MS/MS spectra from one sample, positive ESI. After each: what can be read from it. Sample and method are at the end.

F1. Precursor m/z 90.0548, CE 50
{"msms": [[90.055,6,"C3H8NO2+ (precursor)"],[44.049,100,"C2H6N+ (CH2O2 lost)"]]}
-> Composition C3H8NO2+; not identified further. May be an in-source fragment. Estimated probability 1.00. Eluted at 354 s.

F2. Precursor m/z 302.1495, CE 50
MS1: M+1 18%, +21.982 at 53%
{"msms": [[188.070,7,"C11H10NO2+"],[126.091,3],[84.081,9,"C5H10N+"],[70.065,100,"C4H8N+"]]}
-> Likely prolyltryptophan, O=C(O)C(Cc1c[nH]c2ccccc12)NC(=O)C1CCCN1 or a close isomer (C16H19N3O3, [M+H]+). Estimated probability 0.77. Eluted at 356 s.
Possible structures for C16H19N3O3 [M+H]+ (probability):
  prolyltryptophan, O=C(O)C(Cc1c[nH]c2ccccc12)NC(=O)C1CCCN1: 77%
  not listed: 23%

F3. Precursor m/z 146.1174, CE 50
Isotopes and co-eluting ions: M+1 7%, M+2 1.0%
{"msms": [[146.117,67,"C7H16NO2+ (precursor)"],[87.044,100,"C4H7O2+ (C3H9N lost)"],[60.081,50,"C3H10N+ (C4H6O2 lost)"],[45.033,15,"C2H5O+"],[43.018,25,"C2H3O+"]]}
-> Tentatively Deoxycarnitine, C[N+](C)(C)CCCC(=O)O (C7H16NO2, [M]+). Estimated probability 0.63. Eluted at 357 s.
Possible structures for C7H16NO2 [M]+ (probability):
  Deoxycarnitine, C[N+](C)(C)CCCC(=O)O: 63%
  Acetylcholine, CC(=O)OCC[N+](C)(C)C: 10%
  not listed: 27%

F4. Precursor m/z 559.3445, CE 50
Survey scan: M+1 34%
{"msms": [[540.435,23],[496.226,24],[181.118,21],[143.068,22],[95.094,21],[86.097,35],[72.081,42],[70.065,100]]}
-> Low-mass fragments fit 86.097 C5H12N+, 72.081 C4H10N+, 70.065 C4H8N+. Often a marker: 86.097 (leucine or isoleucine immonium), 70.065 (proline immonium); isomers are possible. No formula scored well. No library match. Eluted at 358 s.

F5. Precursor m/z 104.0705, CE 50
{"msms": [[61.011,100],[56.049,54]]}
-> C4H10NO2+; most likely C4H9NO2 as [M+H]+. No structure assigned. Some main peaks are unassigned, so the spectrum may be mixed. The spectrum may be mixed. Eluted at 359 s.

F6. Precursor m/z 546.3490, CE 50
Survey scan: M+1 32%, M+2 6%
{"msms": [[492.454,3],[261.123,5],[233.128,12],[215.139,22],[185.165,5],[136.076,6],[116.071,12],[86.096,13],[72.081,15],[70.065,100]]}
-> Low-mass fragments fit 136.076 C8H10NO+, 116.071 C5H10NO2+, 86.096 C5H12N+, 72.081 C4H10N+, 70.065 C4H8N+. Often a marker: 70.065 (proline immonium); isomers are possible. No formula scored well. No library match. Eluted at 359 s.

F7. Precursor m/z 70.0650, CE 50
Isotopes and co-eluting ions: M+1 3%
{"msms": [[70.065,100,"C4H8N+ (precursor)"],[68.049,1],[43.054,1,"C3H7+ (HCN lost)"],[41.039,1,"C3H5+ (CH3N lost)"]]}
-> Composition C4H8N+; not identified further. May be an in-source fragment. Estimated probability 0.99. Eluted at 357 s.

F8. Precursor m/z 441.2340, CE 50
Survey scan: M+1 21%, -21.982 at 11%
{"msms": [[228.423,24],[95.203,11],[86.096,10,"C5H12N+"],[81.608,10],[79.817,10],[78.855,10],[76.227,11],[73.470,10],[70.370,10],[70.065,100,"C4H8N+"]]}
-> C20H33N4O7+; most likely C20H32N4O7 as [M+H]+. No structure assigned. Likely class: Polypeptides. A better scan would help confirm this. Estimated probability 0.93. Eluted at 357 s.
Possible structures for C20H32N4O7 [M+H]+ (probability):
  CC(C)C(NC(=O)C1CCCN1)C(=O)N1CCCC1C(=O)NC(CCC(=O)O)C(=O)O (in silico): 15%
  CC(C)C(N)C(=O)N1CCCC1C(=O)N1CCCC1C(=O)NC(CCC(=O)O)C(=O)O (in silico): 3%
  not listed: 82%

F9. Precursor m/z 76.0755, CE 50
{"msms": [[76.076,14,"C3H10NO+ (precursor)"],[58.065,100,"C3H8N+ (H2O lost)"],[43.042,5],[41.038,12,"C3H5+ (H2O + NH3 lost)"]]}
-> Likely 1-Amino-2-propanol, CC(O)CN (C3H9NO, [M+H]+). Likely class: Organonitrogen compounds. Estimated probability 0.71. Eluted at 357 s.
Possible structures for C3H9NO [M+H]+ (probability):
  1-Amino-2-propanol, CC(O)CN: 71%
  Alaninol, CC(N)CO: 3%
  not listed: 26%

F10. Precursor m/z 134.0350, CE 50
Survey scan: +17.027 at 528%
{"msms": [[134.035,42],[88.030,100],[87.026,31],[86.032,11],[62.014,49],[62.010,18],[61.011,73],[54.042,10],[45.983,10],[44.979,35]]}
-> Composition C5H9O2S+; not identified further. The selected precursor is its M+1 isotope peak. Eluted at 360 s.

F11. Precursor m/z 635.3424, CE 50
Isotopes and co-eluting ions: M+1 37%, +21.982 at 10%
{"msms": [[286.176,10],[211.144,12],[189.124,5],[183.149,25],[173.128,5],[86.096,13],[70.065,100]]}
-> Low-mass fragments fit 86.096 C5H12N+, 70.065 C4H8N+. Often a marker: 70.065 (proline immonium); isomers are possible. No formula scored well. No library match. Eluted at 355 s.

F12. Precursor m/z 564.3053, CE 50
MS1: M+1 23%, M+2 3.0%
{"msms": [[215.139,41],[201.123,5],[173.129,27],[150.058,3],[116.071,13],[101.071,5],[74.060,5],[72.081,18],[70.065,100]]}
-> Low-mass fragments fit 173.129 C8H17N2O2+, 116.071 C5H10NO2+, 74.060 C3H8NO+, 72.081 C4H10N+, 70.065 C4H8N+. Often a marker: 70.065 (proline immonium); isomers are possible. Formula candidates: C32H42N3O6+, score 0.09. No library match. Eluted at 360 s.

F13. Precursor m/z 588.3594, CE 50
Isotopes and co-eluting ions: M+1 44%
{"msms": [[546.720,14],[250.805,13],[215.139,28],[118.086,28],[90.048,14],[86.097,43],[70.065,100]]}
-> Low-mass fragments fit 118.086 C5H12NO2+, 86.097 C5H12N+, 70.065 C4H8N+. Often a marker: 86.097 (leucine or isoleucine immonium), 70.065 (proline immonium); isomers are possible. No formula scored well. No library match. Eluted at 356 s.

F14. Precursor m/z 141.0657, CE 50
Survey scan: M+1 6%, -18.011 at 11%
{"msms": [[141.066,13,"C6H9N2O2+ (precursor)"],[123.055,100,"C6H7N2O+ (H2O lost)"],[95.060,38,"C5H7N2+ (CH2O2 lost)"],[81.045,92,"C4H5N2+ (C2H4O2 lost)"]]}
-> Tentatively imidazole propionate, O=C(O)CCc1c[nH]cn1 (C6H8N2O2, [M+H]+). Estimated probability 0.53. Eluted at 354 s.
Possible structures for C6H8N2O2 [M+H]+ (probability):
  imidazole propionate, O=C(O)CCc1c[nH]cn1: 53%
  2-(1,2-dihydropyrazin-2-yl)acetic acid, O=C(O)CC1C=NC=CN1: 5%
  not listed: 42%

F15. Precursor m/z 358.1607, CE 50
{"msms": [[211.108,29,"C10H15N2O3+"],[188.111,12],[141.102,48,"C7H13N2O+"],[113.107,16,"C6H13N2+"],[102.055,13,"C4H8NO2+"],[86.096,34,"C5H12N+"],[85.039,21,"C3H5N2O+"],[84.044,20,"C4H6NO+"],[71.068,18],[70.065,100,"C4H8N+"]]}
-> Ion formula probably C15H24N3O7+. Estimated probability 0.73. Eluted at 360 s.

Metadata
Source: Escherichia coli
Mass spectrometer: Thermo Orbitrap Exploris 240
Strain: clinical isolate
Time: 0 h
Treatment: untreated growth control
Material: culture supernatant
Study: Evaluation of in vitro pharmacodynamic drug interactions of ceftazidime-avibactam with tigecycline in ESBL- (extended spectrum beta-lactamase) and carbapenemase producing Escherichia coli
